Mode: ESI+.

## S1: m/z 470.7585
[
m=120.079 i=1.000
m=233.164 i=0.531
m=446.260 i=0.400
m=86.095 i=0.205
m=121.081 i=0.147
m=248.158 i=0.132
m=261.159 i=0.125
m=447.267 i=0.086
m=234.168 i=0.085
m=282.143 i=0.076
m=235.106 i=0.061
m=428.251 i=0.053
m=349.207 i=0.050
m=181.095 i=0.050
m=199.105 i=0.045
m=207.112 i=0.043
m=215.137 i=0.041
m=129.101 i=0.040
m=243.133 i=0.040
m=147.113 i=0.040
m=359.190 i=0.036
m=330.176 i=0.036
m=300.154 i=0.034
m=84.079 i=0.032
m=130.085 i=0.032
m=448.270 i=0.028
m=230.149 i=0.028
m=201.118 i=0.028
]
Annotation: By mass alone: 120.079 C8H10N+, 86.095 C5H12N+. Commonly read as 120.079 (phenylalanine immonium), 86.095 (leucine or isoleucine immonium), though other structures fit. No formula scored well. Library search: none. Eluted at 3.5 min.

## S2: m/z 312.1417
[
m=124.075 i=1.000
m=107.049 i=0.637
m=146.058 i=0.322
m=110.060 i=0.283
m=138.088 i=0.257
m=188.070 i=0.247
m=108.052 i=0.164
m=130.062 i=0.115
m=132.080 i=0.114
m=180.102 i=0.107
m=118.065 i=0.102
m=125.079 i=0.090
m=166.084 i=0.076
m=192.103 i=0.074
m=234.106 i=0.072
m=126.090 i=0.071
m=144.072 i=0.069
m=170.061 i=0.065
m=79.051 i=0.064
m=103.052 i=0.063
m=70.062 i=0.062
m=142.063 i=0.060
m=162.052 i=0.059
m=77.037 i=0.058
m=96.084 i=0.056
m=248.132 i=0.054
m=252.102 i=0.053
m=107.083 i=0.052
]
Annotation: Tentative composition C15H22NO6+. Eluted at 3.5 min.
Fragment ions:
166.084 C9H12NO2+
146.058 C9H8NO+
142.063 C10H8N+
132.080 C9H10N+
126.090 C7H12NO+
124.075 C7H10NO+
118.065 C8H8N+
110.060 C6H8NO+
107.049 C7H7O+
103.052 C8H7+
77.037 C6H5+

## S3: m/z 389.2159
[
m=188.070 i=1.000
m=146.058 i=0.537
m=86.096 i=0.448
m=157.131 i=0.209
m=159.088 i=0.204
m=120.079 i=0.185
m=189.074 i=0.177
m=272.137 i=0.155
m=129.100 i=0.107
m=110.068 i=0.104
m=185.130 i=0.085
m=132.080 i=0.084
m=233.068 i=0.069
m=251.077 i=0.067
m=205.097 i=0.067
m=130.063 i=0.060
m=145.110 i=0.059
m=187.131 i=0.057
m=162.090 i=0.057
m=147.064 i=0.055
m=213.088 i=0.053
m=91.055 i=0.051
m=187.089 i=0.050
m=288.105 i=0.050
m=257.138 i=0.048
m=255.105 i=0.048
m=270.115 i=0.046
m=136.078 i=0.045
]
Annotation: Tentative composition C20H29N4O4+. Eluted at 3.5 min.
Fragment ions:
272.137 C15H18N3O2+
257.138 C14H17N4O+
255.105 C10H15N4O4+
205.097 C11H13N2O2+
188.070 C11H10NO2+
187.131 C10H19O3+
185.130 C14H17+
162.090 C10H12NO+
157.131 C8H17N2O+
146.058 C9H8NO+
132.080 C9H10N+
130.063 C9H8N+
129.100 C6H13N2O+
120.079 C8H10N+
86.096 C5H12N+
Chance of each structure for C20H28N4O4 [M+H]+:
CC(C)CC(N)C(=O)NC(C)C(=O)NC(Cc1c[nH]c2ccccc12)C(=O)O: 16%
CC(C)CC(NC(=O)C(C)N)C(=O)NC(Cc1c[nH]c2ccccc12)C(=O)O: 13%
CCC(C)C(N)C(=O)NC(C)C(=O)NC(Cc1c[nH]c2ccccc12)C(=O)O: 11%
CCC(C)C(NC(=O)C(C)N)C(=O)NC(Cc1c[nH]c2ccccc12)C(=O)O: 8%
not listed: 52%

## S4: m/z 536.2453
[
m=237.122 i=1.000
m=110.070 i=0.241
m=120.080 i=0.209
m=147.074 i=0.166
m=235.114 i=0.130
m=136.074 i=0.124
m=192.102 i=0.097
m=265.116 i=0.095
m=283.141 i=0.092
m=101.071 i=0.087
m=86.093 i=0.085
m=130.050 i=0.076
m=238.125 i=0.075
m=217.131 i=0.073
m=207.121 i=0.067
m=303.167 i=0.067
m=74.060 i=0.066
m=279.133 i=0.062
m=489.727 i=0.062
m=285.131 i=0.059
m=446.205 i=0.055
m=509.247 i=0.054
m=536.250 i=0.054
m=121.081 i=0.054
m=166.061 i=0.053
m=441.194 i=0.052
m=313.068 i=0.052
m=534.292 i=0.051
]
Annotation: By mass alone: 120.080 C8H10N+, 101.071 C4H9N2O+, 74.060 C3H8NO+. Commonly read as 120.080 (phenylalanine immonium), though other structures fit. No formula scored well. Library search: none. Eluted at 3.5 min.

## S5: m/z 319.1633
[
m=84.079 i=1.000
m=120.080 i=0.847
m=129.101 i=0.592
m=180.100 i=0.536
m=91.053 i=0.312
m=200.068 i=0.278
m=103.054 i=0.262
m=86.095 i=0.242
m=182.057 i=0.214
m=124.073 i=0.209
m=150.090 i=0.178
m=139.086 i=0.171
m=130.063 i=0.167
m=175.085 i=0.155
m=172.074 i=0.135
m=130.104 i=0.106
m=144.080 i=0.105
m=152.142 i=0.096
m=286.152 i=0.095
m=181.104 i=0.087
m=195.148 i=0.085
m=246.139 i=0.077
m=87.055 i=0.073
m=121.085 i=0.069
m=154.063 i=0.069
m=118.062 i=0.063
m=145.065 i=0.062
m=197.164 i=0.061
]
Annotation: Tentative composition C17H23N2O4+. Eluted at 3.5 min.
Fragment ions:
200.068 C12H10NO2+
195.148 C11H19N2O+
180.100 C10H14NO2+
175.085 C10H11N2O+
172.074 C11H10NO+
154.063 C11H8N+
152.142 C10H18N+
150.090 C9H12NO+
145.065 C10H9O+
144.080 C10H10N+
139.086 C7H11N2O+
129.101 C6H13N2O+
120.080 C8H10N+
103.054 C8H7+
91.053 C7H7+
87.055 C3H7N2O+
86.095 C5H12N+
84.079 C5H10N+

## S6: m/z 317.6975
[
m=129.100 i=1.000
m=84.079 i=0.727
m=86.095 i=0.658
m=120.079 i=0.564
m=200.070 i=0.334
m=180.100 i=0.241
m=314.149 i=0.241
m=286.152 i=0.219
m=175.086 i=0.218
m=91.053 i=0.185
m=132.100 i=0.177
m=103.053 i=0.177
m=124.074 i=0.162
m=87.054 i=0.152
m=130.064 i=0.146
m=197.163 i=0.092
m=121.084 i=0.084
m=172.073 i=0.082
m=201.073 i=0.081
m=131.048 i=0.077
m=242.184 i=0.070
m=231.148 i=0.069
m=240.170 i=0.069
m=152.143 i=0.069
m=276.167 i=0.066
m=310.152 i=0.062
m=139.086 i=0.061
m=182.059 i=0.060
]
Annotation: By mass alone: 103.053 C8H7+, 91.053 C7H7+, 87.054 C3H7N2O+, 86.095 C5H12N+, 84.079 C5H10N+. Commonly read as 91.053 (benzyl or tropylium), 86.095 (leucine or isoleucine immonium), 84.079 (lysine or pipecolate immonium), though other structures fit. No formula scored well. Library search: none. Eluted at 3.5 min.

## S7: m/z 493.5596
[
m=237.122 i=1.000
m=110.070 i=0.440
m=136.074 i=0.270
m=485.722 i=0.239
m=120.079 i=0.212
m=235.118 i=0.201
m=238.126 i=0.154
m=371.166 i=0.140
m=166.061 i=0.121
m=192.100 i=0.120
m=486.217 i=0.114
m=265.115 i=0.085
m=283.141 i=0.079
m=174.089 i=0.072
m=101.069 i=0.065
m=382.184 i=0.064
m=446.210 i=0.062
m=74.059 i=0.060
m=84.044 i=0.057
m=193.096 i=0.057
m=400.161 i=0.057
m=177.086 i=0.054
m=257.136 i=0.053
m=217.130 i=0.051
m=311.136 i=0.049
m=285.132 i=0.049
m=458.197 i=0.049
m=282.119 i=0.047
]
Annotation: By mass alone: 120.079 C8H10N+, 84.044 C4H6NO+, 74.059 C3H8NO+. Commonly read as 120.079 (phenylalanine immonium), though other structures fit. No formula scored well. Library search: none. Eluted at 3.5 min.

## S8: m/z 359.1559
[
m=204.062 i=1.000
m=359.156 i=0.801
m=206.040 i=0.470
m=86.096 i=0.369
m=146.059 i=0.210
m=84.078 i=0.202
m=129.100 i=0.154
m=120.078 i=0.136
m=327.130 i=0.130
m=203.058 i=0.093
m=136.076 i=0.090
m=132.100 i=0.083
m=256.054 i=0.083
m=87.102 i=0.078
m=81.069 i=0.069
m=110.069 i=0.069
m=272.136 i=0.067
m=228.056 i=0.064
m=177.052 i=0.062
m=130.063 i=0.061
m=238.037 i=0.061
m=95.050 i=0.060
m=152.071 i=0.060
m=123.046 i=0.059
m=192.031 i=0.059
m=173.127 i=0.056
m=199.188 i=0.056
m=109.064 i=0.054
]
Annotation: Mass differences fit CH4O to 327.130. By mass alone: 86.096 C5H12N+, 81.069 C6H9+. Commonly read as 86.096 (leucine or isoleucine immonium), though other structures fit. No formula scored well. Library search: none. Eluted at 3.5 min.

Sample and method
Organism or sample type: Homo sapiens
Acquired on: maXis
Preparation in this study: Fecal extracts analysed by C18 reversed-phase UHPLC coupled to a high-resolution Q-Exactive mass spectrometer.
Clinical group: ulcerative colitis
Material: feces
Dataset: IBD Severity Part 2 Human Samples
Keywords: Human, IBD, Fecal, Serum
